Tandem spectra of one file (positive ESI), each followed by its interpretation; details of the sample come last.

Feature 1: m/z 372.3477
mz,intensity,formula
93.070,4,C7H9+
127.078,4,
127.146,4,
165.127,7,C11H17O+
201.141,3,
227.130,9,
230.147,4,
233.144,3,
237.090,4,
268.260,15,
277.261,3,
283.262,100,C18H35O2+ loss of C4H11NO
284.265,21,
315.192,3,
353.303,4,
355.211,3,
370.323,3,
372.345,84,C22H46NO3+ precursor
Call: Ion formula probably C22H46NO3+. A better scan would help confirm this. (p = 0.79). RT = 391 s

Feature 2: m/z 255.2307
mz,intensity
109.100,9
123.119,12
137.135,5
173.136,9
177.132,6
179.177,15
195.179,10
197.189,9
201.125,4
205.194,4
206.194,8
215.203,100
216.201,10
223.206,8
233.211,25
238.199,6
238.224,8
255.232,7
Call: Composition C16H31O2+; not identified further. A better scan would help confirm this. Some main peaks are unassigned, so the spectrum may be mixed. RT = 392 s

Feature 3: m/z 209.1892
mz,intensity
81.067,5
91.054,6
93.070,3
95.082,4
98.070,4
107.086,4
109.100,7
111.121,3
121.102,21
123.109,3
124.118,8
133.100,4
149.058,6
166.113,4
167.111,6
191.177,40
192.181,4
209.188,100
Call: Likely formula C14H24O ([M+H]+, ion C14H25O+). RT = 393 s

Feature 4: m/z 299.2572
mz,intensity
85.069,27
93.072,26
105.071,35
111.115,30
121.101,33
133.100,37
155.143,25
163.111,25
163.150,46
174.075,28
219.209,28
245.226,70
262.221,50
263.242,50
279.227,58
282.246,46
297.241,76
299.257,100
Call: Composition C18H35O3+; not identified further. Some main peaks are unassigned, so the spectrum may be mixed. RT = 393 s

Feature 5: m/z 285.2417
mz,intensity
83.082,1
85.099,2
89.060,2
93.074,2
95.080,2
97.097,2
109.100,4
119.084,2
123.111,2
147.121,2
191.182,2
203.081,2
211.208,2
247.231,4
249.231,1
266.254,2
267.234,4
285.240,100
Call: Composition C17H33O3+; not identified further. RT = 394 s

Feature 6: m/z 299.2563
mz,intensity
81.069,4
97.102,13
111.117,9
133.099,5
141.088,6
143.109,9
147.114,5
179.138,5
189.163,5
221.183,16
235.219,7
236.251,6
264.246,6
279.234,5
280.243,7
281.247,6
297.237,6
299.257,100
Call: Ion formula probably C18H35O3+. RT = 394 s

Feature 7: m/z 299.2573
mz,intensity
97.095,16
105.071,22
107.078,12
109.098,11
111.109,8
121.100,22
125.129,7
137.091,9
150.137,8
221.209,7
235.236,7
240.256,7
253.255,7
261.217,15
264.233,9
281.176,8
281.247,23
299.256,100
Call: Composition C18H35O3+; not identified further. RT = 395 s

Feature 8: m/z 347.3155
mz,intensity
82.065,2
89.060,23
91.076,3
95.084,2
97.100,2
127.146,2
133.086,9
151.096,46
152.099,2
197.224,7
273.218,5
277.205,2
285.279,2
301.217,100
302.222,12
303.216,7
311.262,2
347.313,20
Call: Composition C20H43O4+; not identified further. RT = 397 s

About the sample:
Organism or sample type: Homo sapiens
MS platform: maXis
Study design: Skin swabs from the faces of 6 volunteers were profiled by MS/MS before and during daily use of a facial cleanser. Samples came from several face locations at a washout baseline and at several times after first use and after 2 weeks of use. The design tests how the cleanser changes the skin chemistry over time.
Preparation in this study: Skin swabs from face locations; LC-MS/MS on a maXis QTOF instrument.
Time: day 1, 24 hours after first use
Material: facial skin swab
Treatment: Colgate facial cleanser
Project: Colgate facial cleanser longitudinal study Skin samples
Tags: Facial cleanser, skin, temporal
